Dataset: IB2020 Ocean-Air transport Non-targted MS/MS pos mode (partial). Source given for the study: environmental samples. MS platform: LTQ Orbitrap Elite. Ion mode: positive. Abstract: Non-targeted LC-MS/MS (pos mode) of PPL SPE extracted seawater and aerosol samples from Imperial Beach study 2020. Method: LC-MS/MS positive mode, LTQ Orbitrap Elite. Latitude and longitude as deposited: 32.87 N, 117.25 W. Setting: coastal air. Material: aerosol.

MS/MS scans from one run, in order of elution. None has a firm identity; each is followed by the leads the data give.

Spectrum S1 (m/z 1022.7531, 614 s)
high [> 50 %]: [117.0905 [C6H13O2+]]
mid [10–50 %]: [175.1321 [C9H19O3+] 115.0750 [C6H11O2+] 59.0493 [C3H7O+]]
low [≤ 10 %]: [894.0961 838.4941 790.5023 508.1971 504.9691 488.3662 459.5211 267.2362 233.1733 [C12H25O4+] 157.1210 [C9H17O2+] 133.0851 99.0796 [C6H11O+] 97.0641 [C6H9O+] 87.0436 [C4H7O2+]]
Interpretation: [M+NH4]+ of C51H104O18; best candidate, uncertain: CC(O)COC(C)COC(C)COC(C)COC(C)COC(C)COC(C)COC(C)COC(C)COC(C)COC(C)COC(C)COC(C)COC(C)COC(C)COC(C)COC(C)CO. (p = 0.58).
Possible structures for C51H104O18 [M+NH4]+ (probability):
  CC(O)COC(C)COC(C)COC(C)COC(C)COC(C)COC(C)COC(C)COC(C)COC(C)COC(C)COC(C)COC(C)COC(C)COC(C)COC(C)COC(C)CO, p=0.58
  none of these, p=0.42

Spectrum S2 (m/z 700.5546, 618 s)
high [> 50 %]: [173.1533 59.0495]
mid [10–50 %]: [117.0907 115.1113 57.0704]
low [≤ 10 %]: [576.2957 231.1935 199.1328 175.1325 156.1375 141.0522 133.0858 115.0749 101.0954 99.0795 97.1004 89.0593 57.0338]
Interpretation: Low-mass fragments fit 173.1533 C10H21O2+, 117.0907 C6H13O2+, 115.1113 C7H15O+, 101.0954 C6H13O+, 59.0495 C3H7O+.

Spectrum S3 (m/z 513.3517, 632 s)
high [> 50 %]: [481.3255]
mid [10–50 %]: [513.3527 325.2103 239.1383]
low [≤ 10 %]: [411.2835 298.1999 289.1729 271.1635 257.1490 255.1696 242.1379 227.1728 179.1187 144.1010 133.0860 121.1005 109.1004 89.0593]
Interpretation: Precursor loses CH4O to 481.3255. Tentative formulas, best first: C27H49N2O7+, score 0.52. Assuming C27H49N2O7+: assigned ions: 481.3255 C26H45N2O6+, 411.2835 C22H39N2O5+, 325.2103 C17H29N2O4+, 298.1999 C16H28NO4+, 271.1635 C13H23N2O4+, 242.1379 C12H20NO4+, 239.1383 C12H19N2O3+.

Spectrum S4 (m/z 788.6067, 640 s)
high [> 50 %]: [173.1528 [C10H21O2+] 59.0495 [C3H7O+]]
mid [10–50 %]: [117.0905 [C6H13O2+] 115.1113 [C7H15O+] 101.0953 [C6H13O+] 59.0465]
low [≤ 10 %]: [734.4333 524.0016 429.7994]
Interpretation: C40H86NO13+; most likely C40H82O13 as [M+NH4]+. No structure assigned. Likely class: Organooxygen compounds. (p = 0.81).
Possible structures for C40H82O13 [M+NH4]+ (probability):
  CCCCOCC(C)OCC(C)OCC(C)OCC(C)OCC(C)OCC(C)OCC(C)OCC(C)OCC(C)OCC(C)OCC(C)OCC(C)O, p=0.34
  CCCCOC(C)COC(C)COC(C)COC(C)COC(C)COC(C)COC(C)COC(C)COC(C)COC(C)COC(C)COC(C)CO, p=0.30
  none of these, p=0.36

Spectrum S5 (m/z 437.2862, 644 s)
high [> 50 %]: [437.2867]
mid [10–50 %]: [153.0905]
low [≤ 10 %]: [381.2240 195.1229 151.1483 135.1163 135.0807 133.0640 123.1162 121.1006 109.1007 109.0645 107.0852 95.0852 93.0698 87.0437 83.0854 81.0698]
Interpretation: Precursor loses C4H8 to 381.2240. Low-mass fragments fit 135.1163 C10H15+, 133.0640 C9H9O+, 123.1162 C9H15+, 121.1006 C9H13+, 109.1007 C8H13+, 109.0645 C7H9O+, 107.0852 C8H11+, 95.0852 C7H11+, 93.0698 C7H9+, 87.0437 C4H7O2+, 83.0854 C6H11+, 81.0698 C6H9+.

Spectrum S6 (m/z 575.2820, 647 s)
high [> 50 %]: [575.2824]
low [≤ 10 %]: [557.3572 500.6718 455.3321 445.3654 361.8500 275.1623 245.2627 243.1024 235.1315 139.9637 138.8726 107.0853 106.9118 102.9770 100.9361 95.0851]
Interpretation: Low-mass fragments fit 107.0853 C8H11+, 95.0851 C7H11+.

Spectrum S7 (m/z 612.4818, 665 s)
high [> 50 %]: [133.0856 89.0592]
mid [10–50 %]: [263.2356 [C18H31O+] 237.1479 [C14H21O3+] 219.1373 [C14H19O2+] 201.1264 [C14H17O+] 177.1113 155.1061 [C9H15O2+] 137.0952 [C9H13O+] 107.0698 [C4H11O3+] 85.1007 [C6H13+] 71.0852 [C5H11+]]
low [≤ 10 %]: [245.2260 [C18H29+] 177.1266 [C12H17O+] 149.0956 [C10H13O+] 117.0905 [C6H13O2+] 97.1008 [C7H13+] 87.0438 [C4H7O2+]]
Interpretation: Tentative composition C35H66NO7+. (p = 0.51)

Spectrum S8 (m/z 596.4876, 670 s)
high [> 50 %]: [443.3332]
mid [10–50 %]: [299.2586 263.2372 221.1533 [C14H21O2+] 203.1429 [C14H19O+] 185.1324 [C14H17+] 145.1009 [C11H13+] 121.1007 [C9H13+] 113.0594 [C6H9O2+] 95.0489 [C6H7O+] 89.0596 87.0439 [C4H7O2+]]
low [≤ 10 %]: [311.2936 [C20H39O2+] 245.2262 [C18H29+] 159.1169 [C12H15+] 133.0855 119.0854 [C9H11+] 109.1010 [C8H13+]]
Interpretation: Tentative composition C35H66NO6+. (p = 0.83)

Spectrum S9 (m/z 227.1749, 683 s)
high [> 50 %]: [227.1748 [C12H23N2O2+ precursor] 100.1116 [C6H14N+]]
mid [10–50 %]: [209.1643 [C12H21N2O+]]
low [≤ 10 %]: [117.1381 83.0852]
Interpretation: C12H23N2O2+; most likely C12H22N2O2 as [M+H]+. No structure assigned. (p = 0.84).
Possible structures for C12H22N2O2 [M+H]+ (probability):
  1,8-diazacyclotetradecane-2,7-dione, O=C1CCCCC(=O)NCCCCCCN1, p=0.38
  none of these, p=0.62

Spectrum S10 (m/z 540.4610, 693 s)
high [> 50 %]: [228.1951 [C13H26NO2+] 193.1581 [C13H21O+] 175.1476 [C13H19+]]
mid [10–50 %]: [229.1792 [C13H25O3+] 211.1685 [C13H23O2+] 151.1475 [C11H19+] 133.0857 109.1007 [C8H13+] 97.1006 [C7H13+] 95.0850 [C7H11+] 89.0592]
low [≤ 10 %]: [245.2254 [C18H29+] 147.1166 [C11H15+] 137.0956 [C9H13O+] 135.1164 [C10H15+] 133.1004 [C10H13+] 111.0798 [C7H11O+] 83.0851 [C6H11+]]
Interpretation: Tentative composition C32H62NO5+. (p = 0.76)

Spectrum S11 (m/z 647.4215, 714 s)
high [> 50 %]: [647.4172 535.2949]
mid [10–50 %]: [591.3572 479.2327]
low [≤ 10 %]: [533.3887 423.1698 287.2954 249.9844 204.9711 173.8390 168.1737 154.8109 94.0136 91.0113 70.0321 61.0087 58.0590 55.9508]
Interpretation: Precursor loses C4H8 to 591.3572. Tentative formulas, best first: C31H59N4O10+, score 0.10.

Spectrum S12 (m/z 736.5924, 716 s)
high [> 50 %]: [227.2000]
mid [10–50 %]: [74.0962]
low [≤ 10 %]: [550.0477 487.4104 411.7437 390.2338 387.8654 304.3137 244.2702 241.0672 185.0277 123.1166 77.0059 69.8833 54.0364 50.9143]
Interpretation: Low-mass fragments fit 123.1166 C9H15+, 74.0962 C4H12N+.

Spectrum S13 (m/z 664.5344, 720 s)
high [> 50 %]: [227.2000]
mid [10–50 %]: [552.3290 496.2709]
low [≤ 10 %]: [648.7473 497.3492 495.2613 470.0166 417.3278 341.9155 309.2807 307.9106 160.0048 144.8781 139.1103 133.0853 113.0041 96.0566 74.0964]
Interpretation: Low-mass fragments fit 133.0853 C6H13O3+, 74.0964 C4H12N+. Tentative formulas, best first: C36H74NO9+, score 0.09.

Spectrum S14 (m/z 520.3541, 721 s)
high [> 50 %]: [363.1709 [C20H28O4P+]]
mid [10–50 %]: [419.2331 [C24H36O4P+] 307.1084 [C16H20O4P+]]
low [≤ 10 %]: [484.8044 475.2947 438.8745 346.1875 341.9178 277.9788 268.2593 264.2464 204.0810 168.0328 154.8437 133.0847 89.0594 72.9794 51.9739]
Interpretation: [M+NH4]+ of C30H47O4P; best candidate, uncertain: bis(2,4-ditert-butylphenyl) ethyl phosphate, CCOP(=O)(Oc1ccc(C(C)(C)C)cc1C(C)(C)C)Oc1ccc(C(C)(C)C)cc1C(C)(C)C. (p = 0.62).
Possible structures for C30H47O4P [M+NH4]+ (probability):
  bis(2,4-ditert-butylphenyl) ethyl phosphate, CCOP(=O)(Oc1ccc(C(C)(C)C)cc1C(C)(C)C)Oc1ccc(C(C)(C)C)cc1C(C)(C)C, p=0.62
  none of these, p=0.38

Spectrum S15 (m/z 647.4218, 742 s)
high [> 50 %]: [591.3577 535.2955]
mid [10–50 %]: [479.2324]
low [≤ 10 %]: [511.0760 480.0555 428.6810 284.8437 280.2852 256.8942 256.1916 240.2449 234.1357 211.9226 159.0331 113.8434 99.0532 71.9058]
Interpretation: Precursor loses C4H8 to 591.3577. Tentative formulas, best first: C30H63O14+, score 0.13.

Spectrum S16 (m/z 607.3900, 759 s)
high [> 50 %]: [495.2645 [C30H40O4P+]]
mid [10–50 %]: [551.3283 [C34H48O4P+] 439.2017 [C26H32O4P+]]
low [≤ 10 %]: [383.1393 [C22H24O4P+]]
Interpretation: C38H56O4P+; most likely C38H55O4P as [M+H]+. No structure assigned. (p = 0.88).
Possible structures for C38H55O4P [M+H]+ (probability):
  CC(C)(C)c1ccc(OP(=O)(Oc2ccc(C(C)(C)C)cc2C(C)(C)C)Oc2ccc(C(C)(C)C)cc2C(C)(C)C)cc1 (in silico), p=0.16
  (2-tert-butylphenyl) bis(2,4-ditert-butylphenyl) phosphate, CC(C)(C)c1ccc(OP(=O)(Oc2ccccc2C(C)(C)C)Oc2ccc(C(C)(C)C)cc2C(C)(C)C)c(C(C)(C)C)c1, p=0.04
  none of these, p=0.80

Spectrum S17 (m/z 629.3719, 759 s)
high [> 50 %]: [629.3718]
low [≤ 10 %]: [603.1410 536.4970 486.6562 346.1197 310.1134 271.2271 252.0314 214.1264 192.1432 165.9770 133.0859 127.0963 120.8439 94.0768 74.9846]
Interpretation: Tentative composition C38H55NaO4P+. Another ion of the same compound would help confirm this.

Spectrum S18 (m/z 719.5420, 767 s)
high [> 50 %]: [719.5412 [C41H76NaO8+ precursor] 463.3022 [C25H44NaO6+] 169.0469 [C6H10NaO4+]]
mid [10–50 %]: [573.4818 [C35H66NaO4+] 551.5020 [C35H67O4+] 441.3209 [C25H45O6+] 185.0806 [C9H13O4+]]
low [≤ 10 %]: [658.2784 532.6554 432.4353 303.7881 239.2365 [C16H31O+] 179.0718 137.0993 116.0002 106.8613 97.1009 [C7H13+] 74.0962]
Interpretation: Tentative composition C41H76NaO8+.

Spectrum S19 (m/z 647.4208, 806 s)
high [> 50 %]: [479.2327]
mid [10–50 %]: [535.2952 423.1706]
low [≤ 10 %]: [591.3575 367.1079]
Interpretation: Tentative formulas, best first: C30H63O14+, score 0.68. The first would be C30H62O14 as [M+H]+. Assuming C30H63O14+: main product ions: 591.3575 C26H55O14+, 535.2952 C22H47O14+, 479.2327 C18H39O14+, 423.1706 C14H31O14+.

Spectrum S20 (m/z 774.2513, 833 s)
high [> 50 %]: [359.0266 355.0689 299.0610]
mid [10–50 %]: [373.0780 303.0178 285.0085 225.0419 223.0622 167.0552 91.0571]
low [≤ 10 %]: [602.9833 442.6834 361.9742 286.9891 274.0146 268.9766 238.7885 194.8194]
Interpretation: Reads as siloxane background ion. (p = 0.95)
